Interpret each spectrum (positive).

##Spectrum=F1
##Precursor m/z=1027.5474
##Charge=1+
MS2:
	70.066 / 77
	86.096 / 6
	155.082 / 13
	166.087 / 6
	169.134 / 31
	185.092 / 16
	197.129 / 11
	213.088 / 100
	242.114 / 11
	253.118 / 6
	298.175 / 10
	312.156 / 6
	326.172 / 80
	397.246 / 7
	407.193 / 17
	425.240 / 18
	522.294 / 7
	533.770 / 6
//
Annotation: Small ions: 169.134 C9H17N2O+, 86.096 C5H12N+, 70.066 C4H8N+. No confident formula. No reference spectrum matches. RT 4.9 min.

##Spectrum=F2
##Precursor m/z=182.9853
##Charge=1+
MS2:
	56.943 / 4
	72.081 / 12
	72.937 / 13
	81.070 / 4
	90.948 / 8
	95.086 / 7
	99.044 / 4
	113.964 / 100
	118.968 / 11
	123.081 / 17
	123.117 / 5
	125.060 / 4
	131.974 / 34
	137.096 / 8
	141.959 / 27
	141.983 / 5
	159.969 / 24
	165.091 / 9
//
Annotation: Probably not a sample metabolite as such: iron adduct ion, FeC5H7N2O2+. RT 5.0 min.

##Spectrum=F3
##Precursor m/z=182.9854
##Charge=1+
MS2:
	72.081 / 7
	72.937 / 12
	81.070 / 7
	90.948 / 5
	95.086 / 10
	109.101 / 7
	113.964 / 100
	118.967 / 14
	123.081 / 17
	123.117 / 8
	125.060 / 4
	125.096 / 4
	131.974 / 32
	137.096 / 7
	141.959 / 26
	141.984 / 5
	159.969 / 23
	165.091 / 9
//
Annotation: Probably not a sample metabolite as such: iron adduct ion, FeC5H7N2O2+. RT 5.6 min.

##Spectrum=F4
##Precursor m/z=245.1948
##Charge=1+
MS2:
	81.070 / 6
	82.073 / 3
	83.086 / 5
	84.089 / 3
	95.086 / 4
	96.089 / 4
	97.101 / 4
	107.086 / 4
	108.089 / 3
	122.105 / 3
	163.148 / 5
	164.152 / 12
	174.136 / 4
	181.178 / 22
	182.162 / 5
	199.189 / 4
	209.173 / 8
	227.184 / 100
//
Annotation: Ion formula probably C13H26NO3+. What was isolated is the M+1 isotope of that ion. RT 6.0 min.

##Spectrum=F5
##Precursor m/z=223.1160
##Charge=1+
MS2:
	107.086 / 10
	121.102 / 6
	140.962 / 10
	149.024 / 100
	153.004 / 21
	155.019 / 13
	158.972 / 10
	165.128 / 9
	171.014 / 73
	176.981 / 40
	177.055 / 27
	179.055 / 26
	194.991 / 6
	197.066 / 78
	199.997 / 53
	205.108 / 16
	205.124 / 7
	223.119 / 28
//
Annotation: Small ions: 165.128 C11H17O+, 121.102 C9H13+, 107.086 C8H11+. No confident formula. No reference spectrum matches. RT 6.1 min.

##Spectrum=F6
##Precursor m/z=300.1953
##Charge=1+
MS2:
	67.055 / 14 (C5H7+)
	69.070 / 15 (C5H9+)
	79.055 / 19 (C6H7+)
	81.070 / 22 (C6H9+)
	93.070 / 36 (C7H9+)
	95.086 / 19 (C7H11+)
	107.086 / 28 (C8H11+)
	121.065 / 11 (C8H9O+)
	121.101 / 26 (C9H13+)
	123.117 / 12 (C9H15+)
	139.075 / 18 (C8H11O2+)
	153.091 / 13 (C9H13O2+)
	161.133 / 14 (C12H17+)
	163.148 / 100 (C12H19+)
	187.148 / 13 (C14H19+)
	205.159 / 14 (C14H21O+ loss of C5H5NO)
	223.170 / 11 (C14H23O2+ loss of C5H3N)
	283.173 / 45
//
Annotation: Ion formula probably C19H26NO2+. RT 6.2 min.

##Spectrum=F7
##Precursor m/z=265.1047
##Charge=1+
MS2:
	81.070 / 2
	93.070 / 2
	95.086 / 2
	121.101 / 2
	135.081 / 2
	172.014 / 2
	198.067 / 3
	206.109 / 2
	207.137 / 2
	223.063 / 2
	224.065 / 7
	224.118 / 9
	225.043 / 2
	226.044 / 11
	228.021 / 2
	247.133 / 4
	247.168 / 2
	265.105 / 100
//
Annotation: Small ions: 135.081 C9H11O+, 121.101 C9H13+, 95.086 C7H11+, 93.070 C7H9+, 81.070 C6H9+. No confident formula. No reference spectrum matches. RT 6.6 min.

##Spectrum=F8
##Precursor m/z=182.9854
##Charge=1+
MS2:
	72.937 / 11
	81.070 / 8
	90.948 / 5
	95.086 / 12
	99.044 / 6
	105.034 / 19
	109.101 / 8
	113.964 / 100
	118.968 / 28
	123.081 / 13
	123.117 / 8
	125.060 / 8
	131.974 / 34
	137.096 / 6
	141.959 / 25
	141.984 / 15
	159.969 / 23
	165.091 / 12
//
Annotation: Reads as inorganic or metal-containing ion. RT 6.8 min.

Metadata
Organism: Mus musculus
Acquired on: Q Exactive
Study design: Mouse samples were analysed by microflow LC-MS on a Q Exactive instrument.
Preparation in this study: Microflow LC on a Q Exactive.
This injection: method: microflow LC, Q Exactive
Project: 07192021 samples QE data
Tags: mouse
MassIVE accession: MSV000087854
